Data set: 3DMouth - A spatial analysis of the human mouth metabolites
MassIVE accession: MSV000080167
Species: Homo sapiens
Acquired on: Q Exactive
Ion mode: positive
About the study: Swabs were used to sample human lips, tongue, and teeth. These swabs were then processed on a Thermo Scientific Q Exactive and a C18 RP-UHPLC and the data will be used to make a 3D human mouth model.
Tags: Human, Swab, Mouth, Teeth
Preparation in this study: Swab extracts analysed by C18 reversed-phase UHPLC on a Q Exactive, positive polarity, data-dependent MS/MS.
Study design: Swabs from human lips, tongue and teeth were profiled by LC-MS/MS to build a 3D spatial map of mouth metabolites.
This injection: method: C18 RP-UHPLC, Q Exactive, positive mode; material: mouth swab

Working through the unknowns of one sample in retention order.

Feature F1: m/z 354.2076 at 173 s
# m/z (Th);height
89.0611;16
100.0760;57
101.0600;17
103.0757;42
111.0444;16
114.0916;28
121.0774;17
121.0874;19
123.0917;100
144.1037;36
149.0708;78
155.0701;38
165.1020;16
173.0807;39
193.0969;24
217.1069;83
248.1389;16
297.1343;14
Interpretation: Small ions: 123.0917 C7H11N2+, 89.0611 C4H9O2+.

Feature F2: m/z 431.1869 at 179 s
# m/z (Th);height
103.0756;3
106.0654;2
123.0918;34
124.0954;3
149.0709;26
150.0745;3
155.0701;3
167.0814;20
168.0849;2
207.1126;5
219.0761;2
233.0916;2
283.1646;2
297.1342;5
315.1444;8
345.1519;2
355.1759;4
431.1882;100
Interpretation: Small ions: 123.0918 C7H11N2+, 106.0654 C7H8N+.

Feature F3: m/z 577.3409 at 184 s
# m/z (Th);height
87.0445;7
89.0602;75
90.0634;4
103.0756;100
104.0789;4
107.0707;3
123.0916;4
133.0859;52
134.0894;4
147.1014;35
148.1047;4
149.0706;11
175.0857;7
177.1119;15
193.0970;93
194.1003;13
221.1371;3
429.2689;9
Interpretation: Small ions: 89.0602 C4H9O2+, 87.0445 C4H7O2+.

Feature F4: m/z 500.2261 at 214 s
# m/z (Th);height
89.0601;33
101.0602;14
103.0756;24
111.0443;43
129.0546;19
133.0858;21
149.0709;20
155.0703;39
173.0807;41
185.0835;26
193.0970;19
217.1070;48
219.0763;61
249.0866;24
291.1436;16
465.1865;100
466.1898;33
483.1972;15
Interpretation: Small ions: 89.0601 C4H9O2+. Formula candidates: C22H34N3O10+ 0.13.

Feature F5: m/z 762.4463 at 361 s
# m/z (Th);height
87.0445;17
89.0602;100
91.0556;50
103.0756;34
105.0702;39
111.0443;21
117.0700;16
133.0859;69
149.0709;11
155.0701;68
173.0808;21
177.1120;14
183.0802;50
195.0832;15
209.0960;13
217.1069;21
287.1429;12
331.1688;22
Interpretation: Small ions: 117.0700 C9H9+, 105.0702 C8H9+, 91.0556 C7H7+, 89.0602 C4H9O2+, 87.0445 C4H7O2+.
